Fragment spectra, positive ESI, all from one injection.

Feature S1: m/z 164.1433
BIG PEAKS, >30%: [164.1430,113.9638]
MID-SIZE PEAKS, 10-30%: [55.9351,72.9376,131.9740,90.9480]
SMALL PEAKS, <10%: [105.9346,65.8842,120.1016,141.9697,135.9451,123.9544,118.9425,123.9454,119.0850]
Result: Reads as inorganic or metal-containing ion. A better scan would help confirm this. RT = 2.6 min

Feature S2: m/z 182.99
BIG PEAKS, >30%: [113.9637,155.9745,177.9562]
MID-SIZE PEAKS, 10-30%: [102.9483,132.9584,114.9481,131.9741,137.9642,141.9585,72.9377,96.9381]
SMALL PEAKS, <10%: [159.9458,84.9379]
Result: Reads as inorganic or metal-containing ion. RT = 2.7 min

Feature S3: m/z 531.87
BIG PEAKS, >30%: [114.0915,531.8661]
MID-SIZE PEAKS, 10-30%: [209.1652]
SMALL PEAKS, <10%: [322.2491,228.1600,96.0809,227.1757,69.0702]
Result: Fragments with one fitting formula: 114.0915 C6H12NO+, 96.0809 C6H10N+. RT = 2.6 min

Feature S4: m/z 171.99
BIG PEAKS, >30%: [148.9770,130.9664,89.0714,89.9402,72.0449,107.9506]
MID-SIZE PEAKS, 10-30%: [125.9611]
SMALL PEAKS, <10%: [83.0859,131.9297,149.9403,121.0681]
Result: Reads as inorganic or metal-containing ion. RT = 2.5 min

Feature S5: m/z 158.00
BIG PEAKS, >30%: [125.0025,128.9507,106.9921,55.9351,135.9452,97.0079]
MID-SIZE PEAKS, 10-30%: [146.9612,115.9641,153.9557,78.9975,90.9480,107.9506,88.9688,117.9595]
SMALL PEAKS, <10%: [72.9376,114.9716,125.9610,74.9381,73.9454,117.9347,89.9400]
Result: Reads as inorganic or metal-containing ion. RT = 2.6 min

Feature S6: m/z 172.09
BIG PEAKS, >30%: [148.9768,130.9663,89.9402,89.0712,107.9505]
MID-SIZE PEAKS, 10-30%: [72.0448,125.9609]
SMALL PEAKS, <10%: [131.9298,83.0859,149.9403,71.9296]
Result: Fragments with one fitting formula: 83.0859 C6H11+. RT = 2.6 min

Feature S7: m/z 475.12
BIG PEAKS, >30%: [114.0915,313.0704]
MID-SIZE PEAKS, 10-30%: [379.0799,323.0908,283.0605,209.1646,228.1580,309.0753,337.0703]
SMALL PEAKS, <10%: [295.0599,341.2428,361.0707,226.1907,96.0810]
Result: Fragments with one fitting formula: 114.0915 C6H12NO+. RT = 2.5 min

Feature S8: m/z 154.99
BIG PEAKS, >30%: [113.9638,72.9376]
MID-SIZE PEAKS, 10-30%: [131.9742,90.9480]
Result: Reads as inorganic or metal-containing ion. RT = 2.5 min

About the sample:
Organism or sample type: Euphorbiaceae
MS platform: Q-Exactive Plus
Preparation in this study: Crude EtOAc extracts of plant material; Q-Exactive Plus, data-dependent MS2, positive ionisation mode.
Extract: ethyl acetate
Material: plant crude extract
Setting: New Caledonia
Method: Q-Exactive Plus, ddMS2, positive mode
Data set: New Caledonian Euphorbiaceae part1
